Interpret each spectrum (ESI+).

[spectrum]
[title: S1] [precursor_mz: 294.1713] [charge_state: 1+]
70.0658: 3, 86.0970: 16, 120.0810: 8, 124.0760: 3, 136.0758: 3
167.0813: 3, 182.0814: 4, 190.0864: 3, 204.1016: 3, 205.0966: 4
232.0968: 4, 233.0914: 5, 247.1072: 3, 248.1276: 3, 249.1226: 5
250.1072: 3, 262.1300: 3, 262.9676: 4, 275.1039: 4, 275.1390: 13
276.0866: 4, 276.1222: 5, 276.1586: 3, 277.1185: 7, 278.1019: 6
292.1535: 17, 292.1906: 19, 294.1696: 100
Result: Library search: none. No confident formula. By mass alone: 120.0810 C8H10N+, 86.0970 C5H12N+, 70.0658 C4H8N+. Retention time: 185 s.

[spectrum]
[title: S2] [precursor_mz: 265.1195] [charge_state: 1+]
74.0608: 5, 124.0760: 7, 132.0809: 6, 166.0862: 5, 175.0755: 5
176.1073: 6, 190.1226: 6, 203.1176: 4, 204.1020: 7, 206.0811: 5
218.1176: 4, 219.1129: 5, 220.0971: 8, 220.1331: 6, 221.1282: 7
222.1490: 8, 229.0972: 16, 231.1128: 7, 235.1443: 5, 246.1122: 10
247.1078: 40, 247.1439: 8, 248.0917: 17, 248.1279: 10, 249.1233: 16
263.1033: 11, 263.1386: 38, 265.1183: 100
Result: Ion C13H17N2O4+, likely [M+H]+ of C13H16N2O4; structure open. Confidence 0.79. Retention time: 186 s.
Peak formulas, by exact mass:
  74.0608: C3H8NO+ (C10H9NO3 lost)
  124.0760: C7H10NO+ (C6H7NO3 lost)
  132.0809: C9H10N+ (C4H7NO4 lost)
  166.0862: C9H12NO2+ (C4H5NO2 lost)
  175.0755: C11H11O2+ (C2H6N2O2 lost)
  176.1073: C11H14NO+ (C2H3NO3 lost)
  190.1226: C12H16NO+ (CHNO3 lost)
  203.1176: C12H15N2O+ (CH2O3 lost)
  204.1020: C12H14NO2+ (CH3NO2 lost)
  206.0811: C11H12NO3+ (C2H5NO lost)
  219.1129: C12H15N2O2+ (CH2O2 lost)
  220.0971: C12H14NO3+ (CH3NO lost)
  221.1282: C12H17N2O2+ (CO2 lost)
  229.0972: C13H13N2O2+ (2 H2O lost)
  247.1078: C13H15N2O3+ (H2O lost)
  248.0917: C13H14NO4+ (NH3 lost)
  265.1183: precursor
Chance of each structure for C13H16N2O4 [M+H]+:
  COc1ccc(C2=NNC(=O)CC2CO)cc1OC (0.29)
  none of these (0.71)

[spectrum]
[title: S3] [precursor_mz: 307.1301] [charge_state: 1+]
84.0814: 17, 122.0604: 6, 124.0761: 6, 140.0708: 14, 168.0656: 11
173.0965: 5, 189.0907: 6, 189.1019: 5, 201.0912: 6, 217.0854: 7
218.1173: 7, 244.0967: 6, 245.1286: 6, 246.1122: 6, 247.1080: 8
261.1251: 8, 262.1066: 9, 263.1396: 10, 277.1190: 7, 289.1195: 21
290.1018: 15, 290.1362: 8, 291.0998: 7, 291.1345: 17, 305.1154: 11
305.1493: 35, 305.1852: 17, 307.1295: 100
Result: Ion C15H19N2O5+, likely [M+H]+ of C15H18N2O5; structure open. Confidence 0.79. Retention time: 187 s.
Peak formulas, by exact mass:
  84.0814: C5H10N+
  122.0604: C7H8NO+ (C8H11NO4 lost)
  124.0761: C7H10NO+ (C8H9NO4 lost)
  140.0708: C7H10NO2+ (C8H9NO3 lost)
  168.0656: C8H10NO3+ (C7H9NO2 lost)
  173.0965: C12H13O+ (C3H6N2O4 lost)
  189.0907: C12H13O2+ (C3H6N2O3 lost)
  189.1019: C11H13N2O+ (C4H6O4 lost)
  201.0912: C13H13O2+ (C2H6N2O3 lost)
  218.1173: C13H16NO2+ (C2H3NO3 lost)
  244.0967: C14H14NO3+ (CH5NO2 lost)
  245.1286: C14H17N2O2+ (CH2O3 lost)
  246.1122: C14H16NO3+ (CH3NO2 lost)
  247.1080: C13H15N2O3+ (C2H4O2 lost)
  261.1251: C14H17N2O3+ (CH2O2 lost)
  263.1396: C14H19N2O3+ (CO2 lost)
  277.1190: C14H17N2O4+ (CH2O lost)
  289.1195: C15H17N2O4+ (H2O lost)
  290.1018: C15H16NO5+ (NH3 lost)
  291.0998: C14H15N2O5+ (CH4 lost)
  307.1295: precursor

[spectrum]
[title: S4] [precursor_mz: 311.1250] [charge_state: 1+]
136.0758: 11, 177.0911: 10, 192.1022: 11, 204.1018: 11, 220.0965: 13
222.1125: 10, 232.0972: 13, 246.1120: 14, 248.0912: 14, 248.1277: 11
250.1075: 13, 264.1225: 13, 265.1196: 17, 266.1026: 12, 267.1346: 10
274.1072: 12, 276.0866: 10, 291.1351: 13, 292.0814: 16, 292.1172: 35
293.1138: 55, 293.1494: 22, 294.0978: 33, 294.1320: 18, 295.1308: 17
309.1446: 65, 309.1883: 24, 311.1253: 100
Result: Ion C14H19N2O6+, likely [M+H]+ of C14H18N2O6; structure open. Confidence 0.86. Retention time: 186 s.
Peak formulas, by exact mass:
  136.0758: C8H10NO+ (C6H9NO5 lost)
  177.0911: C11H13O2+ (C3H6N2O4 lost)
  192.1022: C11H14NO2+ (C3H5NO4 lost)
  204.1018: C12H14NO2+ (C2H5NO4 lost)
  220.0965: C12H14NO3+ (C2H5NO3 lost)
  222.1125: C12H16NO3+ (C2H3NO3 lost)
  232.0972: C13H14NO3+ (CH5NO3 lost)
  250.1075: C13H16NO4+ (CH3NO2 lost)
  265.1196: C13H17N2O4+ (CH2O2 lost)
  266.1026: C13H16NO5+ (CH3NO lost)
  267.1346: C13H19N2O4+ (CO2 lost)
  276.0866: C14H14NO5+ (H2O + NH3 lost)
  293.1138: C14H17N2O5+ (H2O lost)
  294.0978: C14H16NO6+ (NH3 lost)
  311.1253: precursor
Chance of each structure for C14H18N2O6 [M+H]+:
  NC(=O)CCC(NC(Cc1ccc(O)cc1)C(=O)O)C(=O)O (0.12)
  none of these (0.88)

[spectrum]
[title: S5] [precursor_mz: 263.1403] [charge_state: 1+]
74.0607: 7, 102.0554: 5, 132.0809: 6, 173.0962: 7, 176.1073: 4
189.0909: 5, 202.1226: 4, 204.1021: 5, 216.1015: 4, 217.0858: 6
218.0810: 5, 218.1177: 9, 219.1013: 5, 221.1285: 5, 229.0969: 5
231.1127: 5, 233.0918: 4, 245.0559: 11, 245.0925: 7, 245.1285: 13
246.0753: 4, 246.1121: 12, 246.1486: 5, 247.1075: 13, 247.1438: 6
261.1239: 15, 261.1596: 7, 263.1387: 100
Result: Tentative composition C14H19N2O3+. Confidence 0.80. Retention time: 188 s.
Peak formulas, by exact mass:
  74.0607: C3H8NO+ (C11H11NO2 lost)
  102.0554: C4H8NO2+ (C10H11NO lost)
  132.0809: C9H10N+ (C5H9NO3 lost)
  173.0962: C12H13O+ (C2H6N2O2 lost)
  176.1073: C11H14NO+ (C3H5NO2 lost)
  189.0909: C12H13O2+ (C2H6N2O lost)
  202.1226: C13H16NO+ (CH3NO2 lost)
  204.1021: C12H14NO2+ (C2H5NO lost)
  216.1015: C13H14NO2+ (CH5NO lost)
  217.0858: C13H13O3+ (CH6N2 lost)
  218.0810: C12H12NO3+ (C2H7N lost)
  218.1177: C13H16NO2+ (CH3NO lost)
  219.1013: C13H15O3+ (CH4N2 lost)
  221.1285: C12H17N2O2+ (C2H2O lost)
  229.0969: C13H13N2O2+ (CH6O lost)
  231.1127: C13H15N2O2+ (CH4O lost)
  233.0918: C12H13N2O3+ (C2H6 lost)
  245.1285: C14H17N2O2+ (H2O lost)
  246.1121: C14H16NO3+ (NH3 lost)
  247.1075: C13H15N2O3+ (CH4 lost)
  263.1387: precursor

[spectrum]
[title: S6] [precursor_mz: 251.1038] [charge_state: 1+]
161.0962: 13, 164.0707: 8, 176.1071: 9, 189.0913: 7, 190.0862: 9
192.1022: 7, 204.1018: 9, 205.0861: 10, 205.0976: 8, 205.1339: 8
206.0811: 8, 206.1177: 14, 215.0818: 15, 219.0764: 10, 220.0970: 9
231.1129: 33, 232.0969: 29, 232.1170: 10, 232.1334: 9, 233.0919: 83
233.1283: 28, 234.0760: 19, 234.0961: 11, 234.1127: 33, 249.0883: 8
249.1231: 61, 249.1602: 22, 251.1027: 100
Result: Tentative composition C12H15N2O4+. A better scan would help confirm this. Retention time: 185 s.

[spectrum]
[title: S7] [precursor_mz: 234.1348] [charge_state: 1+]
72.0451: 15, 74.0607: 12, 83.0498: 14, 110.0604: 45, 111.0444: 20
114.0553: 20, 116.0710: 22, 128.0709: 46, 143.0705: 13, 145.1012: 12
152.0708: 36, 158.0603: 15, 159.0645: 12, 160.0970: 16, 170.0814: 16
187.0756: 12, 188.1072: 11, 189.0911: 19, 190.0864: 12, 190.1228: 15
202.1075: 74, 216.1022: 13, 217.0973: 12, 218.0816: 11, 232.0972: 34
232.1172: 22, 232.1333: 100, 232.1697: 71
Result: Tentative composition C10H20NO5+. Retention time: 188 s.

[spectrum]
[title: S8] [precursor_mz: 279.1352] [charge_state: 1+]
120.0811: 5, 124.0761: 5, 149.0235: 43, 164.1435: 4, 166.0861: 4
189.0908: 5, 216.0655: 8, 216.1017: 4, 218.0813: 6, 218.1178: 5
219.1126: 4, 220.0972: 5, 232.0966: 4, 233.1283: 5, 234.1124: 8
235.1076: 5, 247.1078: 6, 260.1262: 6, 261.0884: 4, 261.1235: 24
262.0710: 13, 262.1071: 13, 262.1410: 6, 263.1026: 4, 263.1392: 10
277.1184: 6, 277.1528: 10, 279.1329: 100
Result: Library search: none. No confident formula. Mass differences fit H2O to 261.1235, CH4O to 247.1078, CH3NO to 234.1124, CH2O2 to 233.1283. By mass alone: 164.1435 C11H18N+, 120.0811 C8H10N+. Retention time: 186 s.

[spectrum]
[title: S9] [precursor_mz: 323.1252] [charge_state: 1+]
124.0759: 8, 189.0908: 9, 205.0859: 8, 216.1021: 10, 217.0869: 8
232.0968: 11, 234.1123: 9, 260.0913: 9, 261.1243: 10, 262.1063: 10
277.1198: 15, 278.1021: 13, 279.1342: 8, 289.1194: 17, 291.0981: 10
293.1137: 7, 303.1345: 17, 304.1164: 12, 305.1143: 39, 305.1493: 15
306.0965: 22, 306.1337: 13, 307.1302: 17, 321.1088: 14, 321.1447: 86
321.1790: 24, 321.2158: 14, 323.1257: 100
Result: Tentative composition C15H19N2O6+. A better scan would help confirm this. Retention time: 187 s.

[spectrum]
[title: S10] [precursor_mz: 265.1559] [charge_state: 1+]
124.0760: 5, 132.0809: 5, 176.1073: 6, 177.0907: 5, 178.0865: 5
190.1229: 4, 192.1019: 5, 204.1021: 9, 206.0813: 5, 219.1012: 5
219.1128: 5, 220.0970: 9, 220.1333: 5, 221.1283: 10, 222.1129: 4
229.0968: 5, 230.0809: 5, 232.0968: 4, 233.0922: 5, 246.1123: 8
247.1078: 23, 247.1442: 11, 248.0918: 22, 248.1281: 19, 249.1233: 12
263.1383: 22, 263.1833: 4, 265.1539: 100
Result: Tentative composition C14H21N2O3+. Confidence 0.57. Retention time: 188 s.
Peak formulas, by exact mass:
  124.0760: C7H10NO+ (C7H11NO2 lost)
  132.0809: C9H10N+ (C5H11NO3 lost)
  176.1073: C11H14NO+ (C3H7NO2 lost)
  177.0907: C11H13O2+ (C3H8N2O lost)
  178.0865: C10H12NO2+ (C4H9NO lost)
  190.1229: C12H16NO+ (C2H5NO2 lost)
  192.1019: C11H14NO2+ (C3H7NO lost)
  204.1021: C12H14NO2+ (C2H7NO lost)
  206.0813: C11H12NO3+ (C3H9N lost)
  219.1012: C13H15O3+ (CH6N2 lost)
  219.1128: C12H15N2O2+ (C2H6O lost)
  220.0970: C12H14NO3+ (C2H7N lost)
  220.1333: C13H18NO2+ (CH3NO lost)
  221.1283: C12H17N2O2+ (C2H4O lost)
  222.1129: C12H16NO3+ (C2H5N lost)
  247.1442: C14H19N2O2+ (H2O lost)
  248.1281: C14H18NO3+ (NH3 lost)
  249.1233: C13H17N2O3+ (CH4 lost)
  265.1539: precursor

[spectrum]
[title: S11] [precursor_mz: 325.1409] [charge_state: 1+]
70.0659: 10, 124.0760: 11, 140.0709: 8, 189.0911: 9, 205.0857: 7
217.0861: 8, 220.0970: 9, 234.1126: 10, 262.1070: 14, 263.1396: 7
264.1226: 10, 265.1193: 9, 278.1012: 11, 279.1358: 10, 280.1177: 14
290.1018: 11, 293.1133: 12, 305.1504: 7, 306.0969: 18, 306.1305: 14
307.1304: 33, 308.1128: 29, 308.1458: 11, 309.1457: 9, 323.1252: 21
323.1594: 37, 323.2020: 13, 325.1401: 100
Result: The ion is C15H21N2O6+. Confidence 0.98. Retention time: 187 s.
Peak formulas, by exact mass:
  70.0659: C4H8N+
  124.0760: C7H10NO+
  140.0709: C7H10NO2+ (C8H11NO4 lost)
  189.0911: C12H13O2+ (C3H8N2O4 lost)
  205.0857: C12H13O3+ (C3H8N2O3 lost)
  217.0861: C13H13O3+ (C2H8N2O3 lost)
  220.0970: C12H14NO3+ (C3H7NO3 lost)
  234.1126: C13H16NO3+ (C2H5NO3 lost)
  262.1070: C14H16NO4+ (CH5NO2 lost)
  263.1396: C14H19N2O3+ (CH2O3 lost)
  264.1226: C14H18NO4+ (CH3NO2 lost)
  265.1193: C13H17N2O4+ (C2H4O2 lost)
  279.1358: C14H19N2O4+ (CH2O2 lost)
  280.1177: C14H18NO5+ (CH3NO lost)
  290.1018: C15H16NO5+ (H2O + NH3 lost)
  293.1133: C14H17N2O5+ (CH4O lost)
  307.1304: C15H19N2O5+ (H2O lost)
  308.1128: C15H18NO6+ (NH3 lost)
  325.1401: precursor

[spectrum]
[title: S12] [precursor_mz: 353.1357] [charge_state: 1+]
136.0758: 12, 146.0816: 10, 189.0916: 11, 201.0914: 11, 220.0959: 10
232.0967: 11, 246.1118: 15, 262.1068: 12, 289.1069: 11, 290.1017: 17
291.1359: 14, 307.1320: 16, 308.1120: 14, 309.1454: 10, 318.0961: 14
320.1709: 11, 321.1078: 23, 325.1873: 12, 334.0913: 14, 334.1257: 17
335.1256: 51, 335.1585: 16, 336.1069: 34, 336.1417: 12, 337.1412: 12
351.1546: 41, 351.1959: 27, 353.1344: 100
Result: The ion is C16H21N2O7+. A better scan would help confirm this. Confidence 0.96. Retention time: 186 s.
Peak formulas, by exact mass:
  136.0758: C8H10NO+
  146.0816: C6H12NO3+
  189.0916: C12H13O2+ (C4H8N2O5 lost)
  201.0914: C13H13O2+ (C3H8N2O5 lost)
  232.0967: C13H14NO3+ (C3H7NO4 lost)
  291.1359: C15H19N2O4+ (CH2O3 lost)
  309.1454: C15H21N2O5+ (CO2 lost)
  321.1078: C15H17N2O6+ (CH4O lost)
  335.1256: C16H19N2O6+ (H2O lost)
  353.1344: precursor

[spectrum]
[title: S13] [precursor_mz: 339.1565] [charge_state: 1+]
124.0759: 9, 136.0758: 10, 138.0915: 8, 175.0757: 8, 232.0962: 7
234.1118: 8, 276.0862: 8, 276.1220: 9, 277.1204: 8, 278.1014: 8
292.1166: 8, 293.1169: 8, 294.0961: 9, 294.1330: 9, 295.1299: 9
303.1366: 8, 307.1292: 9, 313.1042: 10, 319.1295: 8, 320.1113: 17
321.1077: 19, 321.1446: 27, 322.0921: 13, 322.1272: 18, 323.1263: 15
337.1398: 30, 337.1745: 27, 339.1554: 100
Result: Tentative composition C16H23N2O6+. Another ion of the same compound would help confirm this. Retention time: 186 s.

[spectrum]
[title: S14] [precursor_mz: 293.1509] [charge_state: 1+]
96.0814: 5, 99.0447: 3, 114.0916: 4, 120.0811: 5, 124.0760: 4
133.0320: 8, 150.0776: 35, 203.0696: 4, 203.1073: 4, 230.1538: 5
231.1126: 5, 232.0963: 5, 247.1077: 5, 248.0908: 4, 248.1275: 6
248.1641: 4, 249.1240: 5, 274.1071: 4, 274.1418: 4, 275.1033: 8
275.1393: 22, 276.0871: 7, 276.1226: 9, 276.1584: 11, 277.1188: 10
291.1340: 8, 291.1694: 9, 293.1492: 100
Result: Tentative composition C15H21N2O4+. A better scan would help confirm this. Retention time: 187 s.

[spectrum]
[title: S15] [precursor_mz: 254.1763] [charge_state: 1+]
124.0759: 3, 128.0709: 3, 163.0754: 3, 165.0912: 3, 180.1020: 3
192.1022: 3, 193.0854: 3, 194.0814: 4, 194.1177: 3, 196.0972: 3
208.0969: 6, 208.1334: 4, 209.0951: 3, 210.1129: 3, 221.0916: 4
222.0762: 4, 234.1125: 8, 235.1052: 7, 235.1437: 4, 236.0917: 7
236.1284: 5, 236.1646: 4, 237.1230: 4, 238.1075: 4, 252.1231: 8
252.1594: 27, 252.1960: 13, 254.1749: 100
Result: Ion C14H24NO3+, likely [M+H]+ of C14H23NO3; structure open. Retention time: 188 s.

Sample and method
Listed for the study as a whole: Synechococcus, environmental samples
Acquired on: Q Exactive HF-X
Preparation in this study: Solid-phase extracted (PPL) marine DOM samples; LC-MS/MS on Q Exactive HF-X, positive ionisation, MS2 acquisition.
Method: positive mode, MS2, Q Exactive HF-X
Dataset: DOM Interlab-LCMS 2021 - lab 18
Accession: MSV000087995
